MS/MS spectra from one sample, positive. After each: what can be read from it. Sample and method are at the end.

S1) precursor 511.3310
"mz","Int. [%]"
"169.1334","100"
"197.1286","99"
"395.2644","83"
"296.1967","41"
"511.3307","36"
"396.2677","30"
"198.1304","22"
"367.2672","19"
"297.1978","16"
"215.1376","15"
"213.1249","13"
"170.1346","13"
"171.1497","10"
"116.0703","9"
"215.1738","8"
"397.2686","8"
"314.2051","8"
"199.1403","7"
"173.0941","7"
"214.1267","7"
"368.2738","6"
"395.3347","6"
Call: C25H44N5O6+; most likely C25H43N5O6 as [M+H]+. No structure assigned. Class: Polypeptides. What was isolated is the M+1 isotope of that ion. Elutes at 3.5 min.

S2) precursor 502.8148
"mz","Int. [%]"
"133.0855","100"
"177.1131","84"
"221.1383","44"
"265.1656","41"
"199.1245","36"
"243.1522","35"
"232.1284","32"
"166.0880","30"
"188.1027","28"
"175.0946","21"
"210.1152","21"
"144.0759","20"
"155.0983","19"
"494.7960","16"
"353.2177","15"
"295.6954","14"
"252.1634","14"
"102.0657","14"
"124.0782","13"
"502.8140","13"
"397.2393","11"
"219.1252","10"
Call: By mass alone: 144.0759 C5H10N3O2+, 102.0657 C3H8N3O+. No formula scored well. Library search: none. Elutes at 4.1 min.

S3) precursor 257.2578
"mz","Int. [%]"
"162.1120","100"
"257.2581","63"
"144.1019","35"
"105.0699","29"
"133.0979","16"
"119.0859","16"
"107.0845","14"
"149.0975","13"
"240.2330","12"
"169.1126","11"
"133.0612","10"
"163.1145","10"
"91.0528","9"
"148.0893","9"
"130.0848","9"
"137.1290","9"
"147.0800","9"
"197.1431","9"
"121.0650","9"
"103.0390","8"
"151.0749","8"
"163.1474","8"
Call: Composition C15H33N2O+; not identified further. This scan alone may not settle the call. Much of the strong signal is not assigned to this ion. Elutes at 4.7 min.

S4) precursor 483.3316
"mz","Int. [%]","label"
"447.3097","100","C27H43O5+ loss of 2 H2O"
"429.2989","80","C27H41O4+ loss of 3 H2O"
"448.3117","31",""
"430.3012","29",""
"337.2536","27","C24H33O+ loss of C3H14O6"
"319.2402","23","C24H31+ loss of C3H16O7"
"199.1445","21",""
"227.1771","17",""
"173.1327","13","C13H17+"
"119.0854","12","C9H11+"
"227.1417","11","C16H19O+"
"209.1328","11","C16H17+"
"159.1185","10",""
"135.1159","9","C10H15+"
"241.1909","9",""
"190.0294","9",""
"147.1159","8","C11H15+"
"481.2567","8",""
"187.1525","8",""
"213.1624","8","C16H21+"
"338.2562","8",""
"157.0961","8",""
Call: C27H47O7+; most likely C27H46O7 as [M+H]+. No structure assigned. Class: Steroids and steroid derivatives. Elutes at 5.0 min.
Ranked candidates for C27H46O7 [M+H]+: CC(CCC(=O)OCC(O)CO)C1CCC2C3C(O)CC4CC(O)CCC4(C)C3CC(O)C12C (in silico) (0.08) | CC(CCC(=O)OC(CO)CO)C1CCC2C3C(O)CC4CC(O)CCC4(C)C3CC(O)C12C (in silico) (0.05) | none of these (0.87)

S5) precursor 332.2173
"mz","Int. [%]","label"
"173.1276","100","C8H17N2O2+ loss of C7H13NO3"
"201.1220","37","C9H17N2O3+ loss of C6H13NO2"
"297.2773","34",""
"265.2527","14",""
"174.1293","7",""
"154.1283","6",""
"128.1052","6",""
"221.0913","5",""
"158.0614","4",""
"187.0679","4",""
"107.0849","4",""
"132.0981","4",""
"110.0695","4",""
"163.0372","4",""
Call: C15H30N3O5+; most likely C15H29N3O5 as [M+H]+. No structure assigned. This scan alone may not settle the call. Elutes at 3.4 min.
Ranked candidates for C15H29N3O5 [M+H]+: Ser-Leu-Leu, CC(C)CC(NC(=O)C(CC(C)C)NC(=O)C(N)CO)C(=O)O (0.17) | Ser-Leu-Ile, CCC(C)C(NC(=O)C(CC(C)C)NC(=O)C(N)CO)C(=O)O (0.07) | Ser-Ile-Leu, CCC(C)C(NC(=O)C(N)CO)C(=O)NC(CC(C)C)C(=O)O (0.05) | Ser-Ile-Ile, CCC(C)C(NC(=O)C(NC(=O)C(N)CO)C(C)CC)C(=O)O (0.03) | none of these (0.68)

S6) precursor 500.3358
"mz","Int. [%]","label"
"446.3059","100","C30H40NO2+ loss of 3 H2O"
"464.3172","35","C30H42NO3+ loss of 2 H2O"
"447.3094","30",""
"337.2523","27","C24H33O+ loss of C6H13NO4"
"199.1476","16","C15H19+"
"159.1157","15","C12H15+"
"192.1013","14","C11H14NO2+"
"110.0571","14",""
"227.1425","13","C16H19O+"
"465.3167","13",""
"131.0859","12","C10H11+"
"482.3298","11",""
"355.2639","11","C24H35O2+ loss of C6H11NO3"
"338.2582","11",""
"500.3369","11","precursor"
"448.3145","10",""
"161.1335","10",""
"213.1614","9",""
"241.1591","9","C17H21O+"
"263.1710","8",""
"255.1747","8","C18H23O+"
"185.1306","8",""
Call: [M+H]+ of C30H45NO5; a weak lead is CC(CCC(=O)Nc1ccc(O)cc1)C1CCC2C3C(O)CC4CC(O)CCC4(C)C3CC(O)C12C or something close to it. Class: Steroids and steroid derivatives. Elutes at 5.1 min.
Ranked candidates for C30H45NO5 [M+H]+: CC(CCC(=O)Nc1ccc(O)cc1)C1CCC2C3C(O)CC4CC(O)CCC4(C)C3CC(O)C12C (0.09) | CC(CCC(=O)Nc1ccccc1O)C1CCC2C3C(O)CC4CC(O)CCC4(C)C3CC(O)C12C (in silico) (0.03) | none of these (0.88)

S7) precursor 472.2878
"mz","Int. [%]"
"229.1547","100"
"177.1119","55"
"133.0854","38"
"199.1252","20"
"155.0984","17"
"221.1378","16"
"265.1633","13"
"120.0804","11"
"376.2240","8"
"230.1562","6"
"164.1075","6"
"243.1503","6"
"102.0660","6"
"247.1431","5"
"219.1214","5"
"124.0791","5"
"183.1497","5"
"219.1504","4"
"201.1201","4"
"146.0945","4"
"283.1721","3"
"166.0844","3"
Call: By mass alone: 164.1075 C10H14NO+, 120.0804 C8H10N+. No formula scored well. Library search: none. Elutes at 4.0 min.

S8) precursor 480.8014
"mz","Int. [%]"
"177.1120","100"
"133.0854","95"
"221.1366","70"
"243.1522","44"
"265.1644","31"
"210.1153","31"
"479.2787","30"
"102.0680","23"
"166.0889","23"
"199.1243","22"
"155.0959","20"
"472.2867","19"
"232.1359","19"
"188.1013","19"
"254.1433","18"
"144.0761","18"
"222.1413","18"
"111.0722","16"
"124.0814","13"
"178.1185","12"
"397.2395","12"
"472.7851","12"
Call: By mass alone: 144.0761 C5H10N3O2+. No formula scored well. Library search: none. Elutes at 4.0 min.

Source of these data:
Sample origin: Homo sapiens
MS platform: maXis
Study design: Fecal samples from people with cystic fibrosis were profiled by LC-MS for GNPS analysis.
Material: feces
Clinical group: cystic fibrosis
Study: CF Fecal study
